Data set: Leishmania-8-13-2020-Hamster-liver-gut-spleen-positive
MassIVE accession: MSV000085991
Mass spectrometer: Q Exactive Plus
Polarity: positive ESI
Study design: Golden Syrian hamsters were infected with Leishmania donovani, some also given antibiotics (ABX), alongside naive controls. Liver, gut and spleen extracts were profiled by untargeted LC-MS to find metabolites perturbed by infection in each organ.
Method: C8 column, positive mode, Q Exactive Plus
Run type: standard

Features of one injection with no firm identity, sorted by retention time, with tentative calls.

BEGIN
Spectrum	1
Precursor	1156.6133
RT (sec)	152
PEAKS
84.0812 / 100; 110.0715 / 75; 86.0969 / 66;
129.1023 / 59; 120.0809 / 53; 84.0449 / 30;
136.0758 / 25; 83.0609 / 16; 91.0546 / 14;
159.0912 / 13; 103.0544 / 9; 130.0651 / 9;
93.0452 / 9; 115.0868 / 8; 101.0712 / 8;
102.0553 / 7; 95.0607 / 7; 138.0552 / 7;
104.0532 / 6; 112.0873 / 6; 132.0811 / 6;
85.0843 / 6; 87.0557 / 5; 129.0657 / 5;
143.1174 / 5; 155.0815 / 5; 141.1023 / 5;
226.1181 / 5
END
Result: By mass alone: 136.0758 C8H10NO+, 129.1023 C6H13N2O+, 120.0809 C8H10N+, 110.0715 C5H8N3+, 86.0969 C5H12N+, 84.0812 C5H10N+, 84.0449 C4H6NO+, 83.0609 C4H7N2+. Commonly read as 136.0758 (tyrosine immonium), 120.0809 (phenylalanine immonium), 110.0715 (histidine immonium), though other structures fit.

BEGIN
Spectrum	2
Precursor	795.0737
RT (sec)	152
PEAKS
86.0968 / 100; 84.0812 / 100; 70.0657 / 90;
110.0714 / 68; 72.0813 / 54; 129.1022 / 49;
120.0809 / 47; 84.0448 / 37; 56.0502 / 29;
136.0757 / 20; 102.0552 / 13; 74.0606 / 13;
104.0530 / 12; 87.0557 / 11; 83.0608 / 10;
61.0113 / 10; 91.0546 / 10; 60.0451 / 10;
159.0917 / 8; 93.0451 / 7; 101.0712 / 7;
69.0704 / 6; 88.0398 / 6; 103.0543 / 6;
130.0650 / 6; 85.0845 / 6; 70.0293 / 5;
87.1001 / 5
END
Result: By mass alone: 129.1022 C6H13N2O+, 120.0809 C8H10N+, 110.0714 C5H8N3+, 86.0968 C5H12N+, 84.0812 C5H10N+, 84.0448 C4H6NO+, 72.0813 C4H10N+, 70.0657 C4H8N+. Commonly read as 120.0809 (phenylalanine immonium), 110.0714 (histidine immonium), 86.0968 (leucine or isoleucine immonium), though other structures fit.

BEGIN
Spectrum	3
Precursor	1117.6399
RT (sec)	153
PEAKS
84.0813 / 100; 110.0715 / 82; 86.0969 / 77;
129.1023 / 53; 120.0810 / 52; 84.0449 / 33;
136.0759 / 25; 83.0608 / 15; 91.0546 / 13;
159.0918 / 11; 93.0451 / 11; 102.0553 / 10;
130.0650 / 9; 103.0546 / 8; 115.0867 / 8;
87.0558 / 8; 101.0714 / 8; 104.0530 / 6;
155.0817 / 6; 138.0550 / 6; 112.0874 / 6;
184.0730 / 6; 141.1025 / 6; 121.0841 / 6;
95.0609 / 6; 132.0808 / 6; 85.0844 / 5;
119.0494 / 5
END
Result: By mass alone: 136.0759 C8H10NO+, 129.1023 C6H13N2O+, 120.0810 C8H10N+, 110.0715 C5H8N3+, 86.0969 C5H12N+, 84.0813 C5H10N+, 84.0449 C4H6NO+, 83.0608 C4H7N2+. Commonly read as 136.0759 (tyrosine immonium), 120.0810 (phenylalanine immonium), 110.0715 (histidine immonium), though other structures fit.

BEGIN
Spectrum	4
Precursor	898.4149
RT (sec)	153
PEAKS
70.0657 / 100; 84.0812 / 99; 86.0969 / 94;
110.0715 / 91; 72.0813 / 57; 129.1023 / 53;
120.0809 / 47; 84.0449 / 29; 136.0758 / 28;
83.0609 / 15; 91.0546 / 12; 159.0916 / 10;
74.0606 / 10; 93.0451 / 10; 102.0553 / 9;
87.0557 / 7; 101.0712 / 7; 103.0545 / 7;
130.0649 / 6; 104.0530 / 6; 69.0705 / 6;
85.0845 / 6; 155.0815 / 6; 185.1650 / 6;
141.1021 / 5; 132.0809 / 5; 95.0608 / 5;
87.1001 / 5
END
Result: By mass alone: 129.1023 C6H13N2O+, 120.0809 C8H10N+, 110.0715 C5H8N3+, 86.0969 C5H12N+, 84.0812 C5H10N+, 84.0449 C4H6NO+, 72.0813 C4H10N+, 70.0657 C4H8N+. Commonly read as 120.0809 (phenylalanine immonium), 110.0715 (histidine immonium), 86.0969 (leucine or isoleucine immonium), though other structures fit.

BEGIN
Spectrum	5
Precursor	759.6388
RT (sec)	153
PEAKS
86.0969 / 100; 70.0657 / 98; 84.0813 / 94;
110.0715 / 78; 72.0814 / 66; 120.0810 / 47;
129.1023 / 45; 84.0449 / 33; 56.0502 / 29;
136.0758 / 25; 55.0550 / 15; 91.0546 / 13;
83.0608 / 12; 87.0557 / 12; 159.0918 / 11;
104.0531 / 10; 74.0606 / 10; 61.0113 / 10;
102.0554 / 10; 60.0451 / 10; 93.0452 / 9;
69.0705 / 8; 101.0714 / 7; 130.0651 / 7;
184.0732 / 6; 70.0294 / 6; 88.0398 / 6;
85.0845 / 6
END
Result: By mass alone: 129.1023 C6H13N2O+, 120.0810 C8H10N+, 110.0715 C5H8N3+, 86.0969 C5H12N+, 84.0813 C5H10N+, 84.0449 C4H6NO+, 72.0814 C4H10N+, 70.0657 C4H8N+. Commonly read as 120.0810 (phenylalanine immonium), 110.0715 (histidine immonium), 84.0813 (lysine or pipecolate immonium), though other structures fit.

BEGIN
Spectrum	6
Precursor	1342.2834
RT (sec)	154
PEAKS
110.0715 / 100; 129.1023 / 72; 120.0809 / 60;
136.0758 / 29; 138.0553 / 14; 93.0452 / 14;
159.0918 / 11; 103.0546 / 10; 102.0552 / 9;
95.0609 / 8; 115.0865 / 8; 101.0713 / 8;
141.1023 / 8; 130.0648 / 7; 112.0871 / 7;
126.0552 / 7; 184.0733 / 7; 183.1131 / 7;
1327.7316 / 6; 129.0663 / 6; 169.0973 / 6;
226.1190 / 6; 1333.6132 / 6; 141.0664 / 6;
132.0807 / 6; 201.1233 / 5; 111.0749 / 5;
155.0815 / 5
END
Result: By mass alone: 159.0918 C10H11N2+, 138.0553 C7H8NO2+, 136.0758 C8H10NO+, 129.1023 C6H13N2O+, 120.0809 C8H10N+, 110.0715 C5H8N3+, 103.0546 C8H7+, 93.0452 C5H5N2+. Commonly read as 136.0758 (tyrosine immonium), 120.0809 (phenylalanine immonium), 110.0715 (histidine immonium), though other structures fit.

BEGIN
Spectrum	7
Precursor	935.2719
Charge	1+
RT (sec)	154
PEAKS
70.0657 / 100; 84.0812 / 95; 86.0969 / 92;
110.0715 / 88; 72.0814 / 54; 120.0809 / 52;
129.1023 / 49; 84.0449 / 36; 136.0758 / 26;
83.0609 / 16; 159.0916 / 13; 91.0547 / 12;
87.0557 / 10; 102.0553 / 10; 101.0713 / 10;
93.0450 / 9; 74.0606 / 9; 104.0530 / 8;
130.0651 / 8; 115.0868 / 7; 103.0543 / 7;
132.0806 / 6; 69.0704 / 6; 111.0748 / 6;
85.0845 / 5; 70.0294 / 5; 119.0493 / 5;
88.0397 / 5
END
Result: By mass alone: 129.1023 C6H13N2O+, 120.0809 C8H10N+, 110.0715 C5H8N3+, 86.0969 C5H12N+, 84.0812 C5H10N+, 84.0449 C4H6NO+, 72.0814 C4H10N+, 70.0657 C4H8N+. Commonly read as 120.0809 (phenylalanine immonium), 110.0715 (histidine immonium), 84.0812 (lysine or pipecolate immonium), though other structures fit.

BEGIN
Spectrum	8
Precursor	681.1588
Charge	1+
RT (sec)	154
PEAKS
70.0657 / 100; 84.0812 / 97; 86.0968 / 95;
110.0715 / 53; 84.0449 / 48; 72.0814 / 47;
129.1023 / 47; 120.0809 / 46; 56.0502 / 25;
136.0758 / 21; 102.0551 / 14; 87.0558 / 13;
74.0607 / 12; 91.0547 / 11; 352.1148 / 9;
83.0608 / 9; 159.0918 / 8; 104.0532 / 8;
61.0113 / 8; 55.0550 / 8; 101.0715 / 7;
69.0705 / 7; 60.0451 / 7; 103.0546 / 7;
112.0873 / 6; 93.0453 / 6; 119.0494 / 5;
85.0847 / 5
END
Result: By mass alone: 129.1023 C6H13N2O+, 120.0809 C8H10N+, 110.0715 C5H8N3+, 86.0968 C5H12N+, 84.0812 C5H10N+, 84.0449 C4H6NO+, 72.0814 C4H10N+, 70.0657 C4H8N+. Commonly read as 120.0809 (phenylalanine immonium), 110.0715 (histidine immonium), 84.0812 (lysine or pipecolate immonium), though other structures fit.
